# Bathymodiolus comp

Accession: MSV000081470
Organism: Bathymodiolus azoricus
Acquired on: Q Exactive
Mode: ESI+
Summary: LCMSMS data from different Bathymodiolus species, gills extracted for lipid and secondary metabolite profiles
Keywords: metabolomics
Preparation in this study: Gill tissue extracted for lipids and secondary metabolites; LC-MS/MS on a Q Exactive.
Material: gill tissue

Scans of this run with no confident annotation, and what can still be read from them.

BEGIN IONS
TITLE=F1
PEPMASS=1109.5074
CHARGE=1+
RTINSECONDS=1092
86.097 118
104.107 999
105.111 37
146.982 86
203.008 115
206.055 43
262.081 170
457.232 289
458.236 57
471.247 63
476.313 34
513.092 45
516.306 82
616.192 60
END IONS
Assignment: By mass alone: 104.107 C5H14NO+, 86.097 C5H12N+.

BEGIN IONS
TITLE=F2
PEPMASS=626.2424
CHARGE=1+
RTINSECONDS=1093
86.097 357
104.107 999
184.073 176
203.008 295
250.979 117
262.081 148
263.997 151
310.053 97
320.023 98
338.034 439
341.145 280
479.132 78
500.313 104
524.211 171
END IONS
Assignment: By mass alone: 104.107 C5H14NO+, 86.097 C5H12N+.

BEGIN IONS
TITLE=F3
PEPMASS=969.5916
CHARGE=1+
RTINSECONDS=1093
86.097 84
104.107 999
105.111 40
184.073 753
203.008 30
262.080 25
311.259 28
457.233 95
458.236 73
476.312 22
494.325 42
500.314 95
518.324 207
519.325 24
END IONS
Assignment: By mass alone: 104.107 C5H14NO+, 86.097 C5H12N+.

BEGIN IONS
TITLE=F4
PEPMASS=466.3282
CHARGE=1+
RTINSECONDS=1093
59.050 29
60.081 22
86.097 76 C5H12N+
101.060 131 C5H9O2+
104.107 999 C5H14NO+
105.111 23
125.000 24
184.073 166 C5H15NO4P+
375.117 42
407.143 24
427.208 24
466.331 54 C23H49NO6P+ precursor
END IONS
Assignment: A weak lead: LPC O-15:1, C23H48NO6P, [M+H]+. Confidence 0.66.

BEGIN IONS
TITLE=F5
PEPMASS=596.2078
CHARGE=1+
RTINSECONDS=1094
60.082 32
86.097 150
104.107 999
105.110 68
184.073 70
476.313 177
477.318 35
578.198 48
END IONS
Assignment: Ranked ion formulas (unconfirmed): C22H40NNaO14P+ (score 0.57, explains 78%); C26H34N3O13+ (score 0.10, explains 78%). Top candidate: [M+Na]+ of C22H40NO14P. If C22H40NNaO14P+: assigned ions: 578.198 C22H38NNaO13P+, 104.107 C5H14NO+, 86.097 C5H12N+.

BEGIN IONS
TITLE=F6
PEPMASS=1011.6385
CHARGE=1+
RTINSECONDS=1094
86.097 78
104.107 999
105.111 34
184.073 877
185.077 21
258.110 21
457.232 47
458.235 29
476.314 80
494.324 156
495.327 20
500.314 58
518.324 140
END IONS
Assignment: By mass alone: 104.107 C5H14NO+, 86.097 C5H12N+.

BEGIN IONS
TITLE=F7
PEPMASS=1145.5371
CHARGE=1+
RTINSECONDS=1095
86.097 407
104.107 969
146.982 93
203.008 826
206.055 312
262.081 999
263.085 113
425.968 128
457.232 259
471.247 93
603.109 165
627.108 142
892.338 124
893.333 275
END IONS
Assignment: By mass alone: 104.107 C5H14NO+, 86.097 C5H12N+.

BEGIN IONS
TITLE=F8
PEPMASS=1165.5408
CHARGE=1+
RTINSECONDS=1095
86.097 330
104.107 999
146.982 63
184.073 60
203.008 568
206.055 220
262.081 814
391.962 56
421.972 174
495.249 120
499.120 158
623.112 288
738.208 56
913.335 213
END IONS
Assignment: By mass alone: 104.107 C5H14NO+, 86.097 C5H12N+.

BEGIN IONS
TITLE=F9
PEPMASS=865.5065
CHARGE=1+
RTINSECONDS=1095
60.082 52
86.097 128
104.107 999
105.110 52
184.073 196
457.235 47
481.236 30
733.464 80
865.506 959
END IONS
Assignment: By mass alone: 104.107 C5H14NO+, 86.097 C5H12N+.

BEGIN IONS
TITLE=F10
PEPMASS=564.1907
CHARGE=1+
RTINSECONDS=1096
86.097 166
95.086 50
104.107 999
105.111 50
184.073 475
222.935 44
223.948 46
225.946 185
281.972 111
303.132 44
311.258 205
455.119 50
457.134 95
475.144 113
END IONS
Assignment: By mass alone: 104.107 C5H14NO+, 86.097 C5H12N+.

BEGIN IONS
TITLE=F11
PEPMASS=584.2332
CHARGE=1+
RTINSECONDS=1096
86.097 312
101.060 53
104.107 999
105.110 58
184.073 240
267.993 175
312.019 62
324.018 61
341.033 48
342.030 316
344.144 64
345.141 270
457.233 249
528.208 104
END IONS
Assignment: By mass alone: 104.107 C5H14NO+, 101.060 C5H9O2+, 86.097 C5H12N+.

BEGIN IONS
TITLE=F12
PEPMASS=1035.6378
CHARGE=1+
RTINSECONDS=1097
86.097 112 C5H12N+
104.107 999 C5H14NO+
105.111 52
146.981 21
184.073 527 C5H15NO4P+
368.045 41 C15H16NO6P2+
380.046 26
457.231 48
458.235 32
481.231 45
482.236 43
500.313 91
518.324 167 C26H49NO7P+
519.326 23
END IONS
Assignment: Likely the lipid LPC 18:3 (C26H48NO7P, [2M+H]+). This ion alone may not settle the call. Confidence 0.81.

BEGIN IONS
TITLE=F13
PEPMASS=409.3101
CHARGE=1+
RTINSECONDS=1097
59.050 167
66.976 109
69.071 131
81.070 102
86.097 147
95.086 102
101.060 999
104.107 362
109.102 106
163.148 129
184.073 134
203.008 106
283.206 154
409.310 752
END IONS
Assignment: By mass alone: 163.148 C12H19+, 109.102 C8H13+, 104.107 C5H14NO+, 101.060 C5H9O2+, 95.086 C7H11+, 86.097 C5H12N+, 81.070 C6H9+, 69.071 C5H9+, 59.050 C3H7O+.

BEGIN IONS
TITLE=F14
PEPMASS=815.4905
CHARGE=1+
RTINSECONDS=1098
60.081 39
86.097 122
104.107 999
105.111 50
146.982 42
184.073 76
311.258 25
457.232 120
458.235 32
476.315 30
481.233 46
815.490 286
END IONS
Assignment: By mass alone: 104.107 C5H14NO+, 86.097 C5H12N+.

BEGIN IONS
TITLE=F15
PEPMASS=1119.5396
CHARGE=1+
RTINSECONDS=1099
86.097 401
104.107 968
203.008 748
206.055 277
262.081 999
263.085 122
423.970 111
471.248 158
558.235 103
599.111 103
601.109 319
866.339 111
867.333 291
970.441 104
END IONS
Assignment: By mass alone: 104.107 C5H14NO+, 86.097 C5H12N+.
